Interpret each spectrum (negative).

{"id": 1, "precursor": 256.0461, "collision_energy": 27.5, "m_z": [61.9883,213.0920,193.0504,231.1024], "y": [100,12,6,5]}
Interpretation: Ion formula probably C10H10NO7-. Estimated probability 0.80.

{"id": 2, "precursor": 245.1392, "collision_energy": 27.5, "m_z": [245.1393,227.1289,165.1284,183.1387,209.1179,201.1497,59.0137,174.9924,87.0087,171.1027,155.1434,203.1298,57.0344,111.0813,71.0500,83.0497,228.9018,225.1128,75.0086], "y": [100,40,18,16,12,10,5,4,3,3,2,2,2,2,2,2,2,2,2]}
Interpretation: [M-H]- of C12H22O5; a weak lead is 5-hydroxydodecanedioic acid, O=C(O)CCCCCCC(O)CCCC(=O)O or something close to it. Estimated probability 0.50.
Ranked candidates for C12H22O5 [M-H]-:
- 5-hydroxydodecanedioic acid, O=C(O)CCCCCCC(O)CCCC(=O)O 20%
- 6-hydroxydodecanedioic acid, O=C(O)CCCCCC(O)CCCCC(=O)O 16%
- 4-hydroxydodecanedioic acid, O=C(O)CCCCCCCC(O)CCC(=O)O (in silico) 6%
- other 58%
Peaks:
- m/z 245.1393 C12H21O5- (precursor)
- m/z 227.1289 C12H19O4- loss of H2O
- m/z 209.1179 C12H17O3- loss of 2 H2O
- m/z 203.1298 C10H19O4- loss of C2H2O
- m/z 201.1497 C11H21O3- loss of CO2
- m/z 183.1387 C11H19O2- loss of CH2O3
- m/z 171.1027 C9H15O3- loss of C3H6O2
- m/z 165.1284 C11H17O- loss of CH4O4
- m/z 155.1434 C10H19O- loss of C2H2O4
- m/z 111.0813 C7H11O-
- m/z 87.0087 C3H3O3-
- m/z 83.0497 C5H7O-
- m/z 75.0086 C2H3O3-
- m/z 71.0500 C4H7O-
- m/z 59.0137 C2H3O2-
- m/z 57.0344 C3H5O-

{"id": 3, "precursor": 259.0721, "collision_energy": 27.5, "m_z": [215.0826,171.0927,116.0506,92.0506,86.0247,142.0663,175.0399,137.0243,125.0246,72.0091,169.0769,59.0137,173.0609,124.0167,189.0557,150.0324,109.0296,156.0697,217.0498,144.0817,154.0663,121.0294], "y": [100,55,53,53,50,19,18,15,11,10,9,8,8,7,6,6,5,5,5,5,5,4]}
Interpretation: Tentatively O=C(O)C1Cc2c([nH]c3ccccc23)C(C(=O)O)N1 (C13H12N2O4, [M-H]-). Estimated probability 0.61.
Ranked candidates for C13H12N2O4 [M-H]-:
- O=C(O)C1Cc2c([nH]c3ccccc23)C(C(=O)O)N1 61%
- other 39%
Peaks:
- m/z 217.0498 C12H9O4- loss of CH2N2
- m/z 215.0826 C12H11N2O2- loss of CO2
- m/z 189.0557 C11H9O3- loss of C2H2N2O
- m/z 175.0399 C10H7O3- loss of C3H4N2O
- m/z 173.0609 C11H9O2- loss of C2H2N2O2
- m/z 171.0927 C11H11N2- loss of C2O4
- m/z 169.0769 C11H9N2- loss of C2H2O4
- m/z 154.0663 C11H8N-
- m/z 144.0817 C10H10N-
- m/z 142.0663 C10H8N-
- m/z 137.0243 C7H5O3-
- m/z 125.0246 C6H5O3-
- m/z 121.0294 C7H5O2-
- m/z 116.0506 C8H6N-
- m/z 109.0296 C6H5O2-
- m/z 92.0506 C6H6N-
- m/z 86.0247 C3H4NO2-
- m/z 72.0091 C2H2NO2-
- m/z 59.0137 C2H3O2-

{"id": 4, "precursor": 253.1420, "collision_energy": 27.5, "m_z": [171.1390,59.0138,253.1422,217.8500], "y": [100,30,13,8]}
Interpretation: Low-mass fragments fit 171.1390 C10H19O2-, 59.0138 C2H3O2-. Formula: undetermined. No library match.

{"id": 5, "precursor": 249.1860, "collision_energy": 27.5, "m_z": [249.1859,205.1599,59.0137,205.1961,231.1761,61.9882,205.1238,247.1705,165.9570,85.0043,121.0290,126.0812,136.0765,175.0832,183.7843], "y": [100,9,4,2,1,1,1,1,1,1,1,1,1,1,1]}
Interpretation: Tentatively the lipid FA 16:3 (C16H26O2, [M-H]-). Estimated probability 0.55.
Peaks:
- m/z 249.1859 C16H25O2- (precursor)
- m/z 231.1761 C16H23O- loss of H2O
- m/z 205.1961 C15H25- loss of CO2
- m/z 205.1599 C14H21O- loss of C2H4O
- m/z 205.1238 C13H17O2- loss of C3H8
- m/z 121.0290 C7H5O2-
- m/z 59.0137 C2H3O2-

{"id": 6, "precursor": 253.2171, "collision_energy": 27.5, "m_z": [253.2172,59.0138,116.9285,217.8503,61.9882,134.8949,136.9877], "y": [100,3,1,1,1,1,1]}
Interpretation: Ion formula C16H29O2-; adduct and structure open.

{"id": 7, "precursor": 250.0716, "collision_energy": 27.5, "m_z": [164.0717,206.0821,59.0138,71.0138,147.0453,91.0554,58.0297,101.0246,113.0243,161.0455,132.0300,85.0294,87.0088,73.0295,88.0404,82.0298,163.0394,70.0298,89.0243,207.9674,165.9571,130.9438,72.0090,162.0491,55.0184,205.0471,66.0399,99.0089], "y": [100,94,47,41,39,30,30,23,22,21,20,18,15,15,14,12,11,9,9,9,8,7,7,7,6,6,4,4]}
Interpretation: Tentatively n-carboxyacetyl-d-phenylalanine, O=C(O)CC(=O)NC(Cc1ccccc1)C(=O)O (C12H13NO5, [M-H]-). Likely class: Carboxylic acids and derivatives. Estimated probability 0.64.
Ranked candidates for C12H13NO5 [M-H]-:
- n-carboxyacetyl-d-phenylalanine, O=C(O)CC(=O)NC(Cc1ccccc1)C(=O)O 64%
- other 36%
Peaks:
- m/z 206.0821 C11H12NO3- loss of CO2
- m/z 164.0717 C9H10NO2- loss of C3H2O3
- m/z 163.0394 C9H7O3- loss of C3H5NO2
- m/z 161.0455 C6H9O5- loss of C6H3N
- m/z 147.0453 C9H7O2-
- m/z 132.0300 C4H6NO4-
- m/z 113.0243 C5H5O3-
- m/z 101.0246 C4H5O3-
- m/z 99.0089 C4H3O3-
- m/z 91.0554 C7H7-
- m/z 89.0243 C3H5O3-
- m/z 88.0404 C3H6NO2-
- m/z 87.0088 C3H3O3-
- m/z 85.0294 C4H5O2-
- m/z 82.0298 C4H4NO-
- m/z 73.0295 C3H5O2-
- m/z 72.0090 C2H2NO2-
- m/z 71.0138 C3H3O2-
- m/z 70.0298 C3H4NO-
- m/z 59.0138 C2H3O2-
- m/z 58.0297 C2H4NO-
- m/z 55.0184 C3H3O-

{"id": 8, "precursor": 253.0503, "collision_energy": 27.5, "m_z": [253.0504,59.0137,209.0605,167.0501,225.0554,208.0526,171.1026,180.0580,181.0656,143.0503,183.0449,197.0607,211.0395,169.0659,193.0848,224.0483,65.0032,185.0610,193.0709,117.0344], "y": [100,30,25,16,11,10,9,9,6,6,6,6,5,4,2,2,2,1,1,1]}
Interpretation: C15H9O4-; most likely C15H10O4 as [M-H]-. No structure assigned. Estimated probability 0.99.
Ranked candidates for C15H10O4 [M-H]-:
- 7-hydroxy-4-(4-hydroxyphenyl)chromen-2-one, O=c1cc(-c2ccc(O)cc2)c2ccc(O)cc2o1 31%
- 7-hydroxy-3-(4-hydroxyphenyl)isochromen-1-one, O=c1oc(-c2ccc(O)cc2)cc2ccc(O)cc12 7%
- Daidzein, O=c1c(-c2ccc(O)cc2)coc2cc(O)ccc12 4%
- other 58%
Peaks:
- m/z 253.0504 C15H9O4- (precursor)
- m/z 225.0554 C14H9O3- loss of CO
- m/z 211.0395 C13H7O3- loss of C2H2O
- m/z 209.0605 C14H9O2- loss of CO2
- m/z 208.0526 C14H8O2-•
- m/z 197.0607 C13H9O2- loss of C2O2
- m/z 183.0449 C12H7O2- loss of C3H2O2
- m/z 181.0656 C13H9O- loss of C2O3
- m/z 180.0580 C13H8O-•
- m/z 169.0659 C12H9O- loss of C3O3
- m/z 167.0501 C12H7O- loss of C3H2O3
- m/z 117.0344 C8H5O-
- m/z 65.0032 C4HO-

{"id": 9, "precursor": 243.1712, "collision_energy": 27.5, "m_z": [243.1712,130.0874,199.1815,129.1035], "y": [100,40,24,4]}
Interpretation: C12H23N2O3-; most likely C12H24N2O3 as [M-H]-. No structure assigned. Likely class: Carboxylic acids and derivatives. Estimated probability 1.00.
Ranked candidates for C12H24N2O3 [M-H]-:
- Leucylleucine, CC(C)CC(N)C(=O)NC(CC(C)C)C(=O)O 30%
- H-Leu-Ile-OH, CCC(C)C(NC(=O)C(N)CC(C)C)C(=O)O 13%
- H-Ile-Leu-OH, CCC(C)C(N)C(=O)NC(CC(C)C)C(=O)O 5%
- Isoleucylisoleucine, CCC(C)C(N)C(=O)NC(C(=O)O)C(C)CC 4%
- other 48%
Peaks:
- m/z 243.1712 C12H23N2O3- (precursor)
- m/z 199.1815 C11H23N2O- loss of CO2
- m/z 130.0874 C6H12NO2-
- m/z 129.1035 C6H13N2O-

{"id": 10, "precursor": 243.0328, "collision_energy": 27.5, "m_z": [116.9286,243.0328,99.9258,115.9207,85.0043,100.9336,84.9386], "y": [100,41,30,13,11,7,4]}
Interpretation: Likely inorganic or metal-containing ion. Estimated probability 0.65.

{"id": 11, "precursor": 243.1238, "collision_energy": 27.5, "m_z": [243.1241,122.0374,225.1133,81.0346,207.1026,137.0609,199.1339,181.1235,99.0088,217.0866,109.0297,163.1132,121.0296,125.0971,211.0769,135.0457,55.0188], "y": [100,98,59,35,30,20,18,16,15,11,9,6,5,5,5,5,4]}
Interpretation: Likely 4-Oxododecanedioic acid, O=C(O)CCCCCCCC(=O)CCC(=O)O (C12H20O5, [M-H]-). Estimated probability 0.73.
Ranked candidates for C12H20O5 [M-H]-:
- 4-Oxododecanedioic acid, O=C(O)CCCCCCCC(=O)CCC(=O)O 73%
- 6-Oxododecanedioic acid, O=C(O)CCCCCC(=O)CCCCC(=O)O 8%
- other 19%
Peaks:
- m/z 243.1241 C12H19O5- (precursor)
- m/z 225.1133 C12H17O4- loss of H2O
- m/z 207.1026 C12H15O3- loss of 2 H2O
- m/z 199.1339 C11H19O3- loss of CO2
- m/z 181.1235 C11H17O2- loss of CH2O3
- m/z 163.1132 C11H15O- loss of CH4O4
- m/z 137.0609 C8H9O2-
- m/z 125.0971 C8H13O-
- m/z 122.0374 C7H6O2-•
- m/z 121.0296 C7H5O2-
- m/z 109.0297 C6H5O2-
- m/z 99.0088 C4H3O3- (piece *C(=O)CCC(=O)O)
- m/z 81.0346 C5H5O-
- m/z 55.0188 C3H3O-

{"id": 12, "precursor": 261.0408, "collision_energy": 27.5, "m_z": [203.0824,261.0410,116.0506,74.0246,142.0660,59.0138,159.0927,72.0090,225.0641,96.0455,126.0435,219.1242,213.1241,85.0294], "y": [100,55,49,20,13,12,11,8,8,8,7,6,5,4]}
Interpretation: Low-mass fragments fit 96.0455 C5H6NO-, 74.0246 C2H4NO2-, 72.0090 C2H2NO2-, 59.0138 C2H3O2-. Possible markers: 74.0246 (glycinate). Formula: undetermined. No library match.

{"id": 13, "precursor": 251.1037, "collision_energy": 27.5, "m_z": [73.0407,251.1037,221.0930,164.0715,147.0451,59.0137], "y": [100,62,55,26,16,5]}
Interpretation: Likely Ser-phe, NC(CO)C(=O)NC(Cc1ccccc1)C(=O)O or a close isomer (C12H16N2O4, [M-H]-). Likely class: Carboxylic acids and derivatives. Estimated probability 0.89.
Ranked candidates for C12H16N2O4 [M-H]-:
- Ser-phe, NC(CO)C(=O)NC(Cc1ccccc1)C(=O)O 89%
- other 11%
Peaks:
- m/z 251.1037 C12H15N2O4- (precursor)
- m/z 221.0930 C11H13N2O3- loss of CH2O
- m/z 164.0715 C9H10NO2- loss of C3H5NO2
- m/z 147.0451 C9H7O2-
- m/z 73.0407 C2H5N2O-
- m/z 59.0137 C2H3O2-

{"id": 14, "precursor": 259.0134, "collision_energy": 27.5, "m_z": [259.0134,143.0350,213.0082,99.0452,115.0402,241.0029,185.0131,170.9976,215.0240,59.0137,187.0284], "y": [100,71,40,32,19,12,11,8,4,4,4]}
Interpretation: Mass differences fit H2O to 241.0029, CH2O2 to 213.0082, C2H2O3 to 185.0131. Low-mass fragments fit 143.0350 C6H7O4-, 115.0402 C5H7O3-, 99.0452 C5H7O2-, 59.0137 C2H3O2-. Ranked ion formulas (unconfirmed): C6H13O7P2- (score 0.44, explains 77%); C6H11O9S- (score 0.15, explains 74%). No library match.

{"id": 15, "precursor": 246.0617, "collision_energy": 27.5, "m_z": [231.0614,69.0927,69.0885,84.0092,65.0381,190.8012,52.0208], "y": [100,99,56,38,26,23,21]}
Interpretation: Mass differences fit C6H10O5 to 84.0092. Low-mass fragments fit 84.0092 C3H2NO2-. Formula: undetermined. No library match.

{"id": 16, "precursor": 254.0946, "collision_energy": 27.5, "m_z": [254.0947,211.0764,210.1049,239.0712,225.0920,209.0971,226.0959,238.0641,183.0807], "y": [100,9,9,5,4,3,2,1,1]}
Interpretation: Mass differences fit CO2 to 210.1049. Ranked ion formulas (unconfirmed): C13H17ClNO2- (score 0.18, explains 85%). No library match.

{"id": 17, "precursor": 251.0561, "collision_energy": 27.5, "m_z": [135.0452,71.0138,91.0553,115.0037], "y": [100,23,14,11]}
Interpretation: [M-H]- of C12H12O6; a weak lead is 2-(4-methylbenzoyl)oxybutanedioic acid, Cc1ccc(C(=O)OC(CC(=O)O)C(=O)O)cc1 or something close to it. Likely class: Benzene and substituted derivatives. Estimated probability 0.51.
Ranked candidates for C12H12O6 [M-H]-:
- 2-(4-methylbenzoyl)oxybutanedioic acid, Cc1ccc(C(=O)OC(CC(=O)O)C(=O)O)cc1 41%
- other 59%
Peaks:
- m/z 135.0452 C8H7O2-
- m/z 115.0037 C4H3O4-
- m/z 91.0553 C7H7-
- m/z 71.0138 C3H3O2-

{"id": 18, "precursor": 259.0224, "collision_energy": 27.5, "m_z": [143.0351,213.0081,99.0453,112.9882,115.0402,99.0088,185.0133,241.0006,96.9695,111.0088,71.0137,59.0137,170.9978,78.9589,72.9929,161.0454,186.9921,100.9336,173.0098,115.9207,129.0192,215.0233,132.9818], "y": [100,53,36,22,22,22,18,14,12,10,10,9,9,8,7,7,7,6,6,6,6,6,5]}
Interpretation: Mass differences fit C6H10O5 to 96.9695. Low-mass fragments fit 173.0098 C6H5O6-, 115.0402 C5H7O3-, 111.0088 C5H3O3-, 99.0453 C5H7O2-, 99.0088 C4H3O3-, 72.9929 C2HO3-, 71.0137 C3H3O2-, 59.0137 C2H3O2-. Formula: undetermined. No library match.

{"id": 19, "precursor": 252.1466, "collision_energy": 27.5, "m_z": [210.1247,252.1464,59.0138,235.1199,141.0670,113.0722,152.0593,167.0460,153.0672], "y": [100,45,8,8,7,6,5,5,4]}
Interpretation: [M-H]- of C11H19N5O2; a weak lead is Verpacamide A, NC(N)=NCCCC1NC(=O)C2CCCN2C1=O or something close to it. Likely class: Carboxylic acids and derivatives. Estimated probability 0.61.
Ranked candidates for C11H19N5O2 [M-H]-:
- Verpacamide A, NC(N)=NCCCC1NC(=O)C2CCCN2C1=O 61%
- other 39%
Peaks:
- m/z 252.1464 C11H18N5O2- (precursor)
- m/z 235.1199 C11H15N4O2- loss of NH3
- m/z 210.1247 C10H16N3O2- loss of CH2N2
- m/z 153.0672 C7H9N2O2- loss of C4H9N3
- m/z 141.0670 C6H9N2O2-
- m/z 113.0722 C5H9N2O-
- m/z 59.0138 C2H3O2-

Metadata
Source given for the study: Stemona japonica
Instrument: Q Exactive
Data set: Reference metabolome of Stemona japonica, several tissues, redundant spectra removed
